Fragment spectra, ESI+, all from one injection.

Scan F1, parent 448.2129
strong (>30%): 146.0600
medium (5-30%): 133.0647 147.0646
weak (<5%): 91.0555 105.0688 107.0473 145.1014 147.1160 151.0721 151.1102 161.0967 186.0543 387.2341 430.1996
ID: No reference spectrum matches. Formula candidates: C19H34N3O7S+ (100% of fragment height). RT 317 s.

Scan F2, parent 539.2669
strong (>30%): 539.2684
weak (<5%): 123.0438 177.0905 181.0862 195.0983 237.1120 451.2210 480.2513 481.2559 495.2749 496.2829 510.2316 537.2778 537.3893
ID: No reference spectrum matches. Formula candidates: C30H40N2O5P+ (81% of fragment height). Neutral losses: CO2 to 495.2749. RT 470 s.

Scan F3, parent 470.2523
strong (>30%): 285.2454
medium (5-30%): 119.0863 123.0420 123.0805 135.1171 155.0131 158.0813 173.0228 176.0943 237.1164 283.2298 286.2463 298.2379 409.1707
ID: Tentatively the lipid LPS 14:0 (C20H40NO9P, [M+H]+). RT 346 s.
Annotated peaks: 298.2379: C17H32NO3+ loss of C3H9O6P; 285.2454: C17H33O3+ loss of C3H8NO6P; 283.2298: C17H31O3+ loss of C3H10NO6P; 158.0813: C7H12NO3+; 135.1171: C10H15+; 123.0805: C8H11O+; 119.0863: C9H11+

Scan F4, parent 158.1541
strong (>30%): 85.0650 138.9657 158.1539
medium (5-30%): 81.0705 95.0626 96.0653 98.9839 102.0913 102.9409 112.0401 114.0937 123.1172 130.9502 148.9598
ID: The ion is C9H20NO+. RT 13 s.

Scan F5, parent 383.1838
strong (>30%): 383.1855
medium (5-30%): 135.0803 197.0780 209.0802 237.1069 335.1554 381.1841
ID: Tentative composition C21H28NaO5+. A better scan would help confirm this. RT 364 s.
Annotated peaks: 383.1855: C21H28NaO5+ precursor; 197.0780: C8H14NaO4+ loss of C13H14O; 135.0803: C9H11O+
Ranked candidates for C21H28O5 [M+Na]+: prednisolone, CC12C=CC(=O)C=C1CCC1C2C(O)CC2(C)C1CCC2(O)C(=O)CO, p=25%; other, p=75%

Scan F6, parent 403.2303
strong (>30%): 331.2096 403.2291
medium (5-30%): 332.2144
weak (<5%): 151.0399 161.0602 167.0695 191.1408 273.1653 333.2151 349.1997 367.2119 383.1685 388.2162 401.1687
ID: Likely formula C18H36O8 ([M+Na]+, ion C18H36NaO8+). RT 255 s.
Annotated peaks: 403.2291: C18H36NaO8+ precursor; 161.0602: C10H9O2+
Ranked candidates for C18H36O8 [M+Na]+: CC(O)COC(C)COC(C)COC(C)COC(C)COCCC(=O)O, p=30%; CCC(C)COCCOCCOCCOCCOCCOCCC(=O)O, p=12%; CC(O)COC(C)COC(C)COC(C)COC(C)COC(C)C(=O)O (in silico), p=3%; other, p=55%

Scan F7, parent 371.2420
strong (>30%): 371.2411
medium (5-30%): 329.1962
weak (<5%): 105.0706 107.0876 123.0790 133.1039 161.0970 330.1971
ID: Tentative composition C18H36NaO6+. A better scan would help confirm this. RT 305 s.
Annotated peaks: 371.2411: C18H36NaO6+ precursor; 329.1962: C15H30NaO6+ loss of C3H6; 161.0970: C11H13O+; 107.0876: C8H11+; 105.0706: C8H9+

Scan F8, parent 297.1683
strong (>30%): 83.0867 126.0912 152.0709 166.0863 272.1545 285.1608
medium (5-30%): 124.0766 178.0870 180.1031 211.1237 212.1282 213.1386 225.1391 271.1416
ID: Reads as calcium adduct ion (CaC14H29N2S+). RT 250 s.

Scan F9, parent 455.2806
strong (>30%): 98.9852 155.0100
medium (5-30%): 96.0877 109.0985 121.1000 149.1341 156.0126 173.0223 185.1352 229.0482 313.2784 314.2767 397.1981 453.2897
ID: Likely formula C21H43O8P ([M+H]+, ion C21H44O8P+). Class: Glycerophospholipids. RT 389 s.
Annotated peaks: 397.1981: C17H34O8P+ loss of C4H10; 155.0100: C3H8O5P+; 149.1341: C11H17+; 121.1000: C9H13+; 98.9852: H4O4P+

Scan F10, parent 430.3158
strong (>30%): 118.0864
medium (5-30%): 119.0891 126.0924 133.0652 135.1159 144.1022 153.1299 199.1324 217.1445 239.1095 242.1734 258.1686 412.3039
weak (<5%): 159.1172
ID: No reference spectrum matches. Formula candidates: C23H44NO6+ (75% of fragment height). If right, neutral C23H43NO6, [M+H]+. Assuming C23H44NO6+: assigned ions: 412.3039 C23H42NO5+, 258.1686 C13H24NO4+, 242.1734 C13H24NO3+, 217.1445 C11H21O4+, 199.1324 C11H19O3+, 159.1172 C12H15+, 144.1022 C7H14NO2+, 135.1159 C10H15+, 133.0652 C9H9O+, 126.0924 C7H12NO+, 118.0864 C5H12NO2+. RT 263 s.

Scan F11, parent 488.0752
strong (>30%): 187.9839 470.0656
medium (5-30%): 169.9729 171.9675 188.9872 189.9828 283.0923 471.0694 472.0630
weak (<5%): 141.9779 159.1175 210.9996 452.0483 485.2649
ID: Tentative composition C22H22N3O4S3+. RT 293 s.
Annotated peaks: 470.0656: C22H20N3O3S3+ loss of H2O; 210.9996: C8H7N2OS2+; 187.9839: C6H6NO2S2+; 169.9729: C6H4NOS2+; 159.1175: C12H15+; 141.9779: C5H4NS2+

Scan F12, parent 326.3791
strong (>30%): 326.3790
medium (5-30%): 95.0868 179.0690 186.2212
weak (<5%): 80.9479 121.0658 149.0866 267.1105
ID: Tentatively Didecyl-dimethylammonium, CCCCCCCCCC[N+](C)(C)CCCCCCCCCC or a related isomer (C22H48N, [M]+). RT 451 s.

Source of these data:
Species: Ceratotherium simum simum
Mass spectrometer: maXis
Study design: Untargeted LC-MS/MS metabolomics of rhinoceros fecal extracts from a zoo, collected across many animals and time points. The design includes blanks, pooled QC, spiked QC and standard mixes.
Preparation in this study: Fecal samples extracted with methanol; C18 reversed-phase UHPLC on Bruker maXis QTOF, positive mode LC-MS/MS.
Sample metadata: method: C18 UHPLC, Bruker maXis QTOF, positive mode; material: feces; extract: methanol
Dataset: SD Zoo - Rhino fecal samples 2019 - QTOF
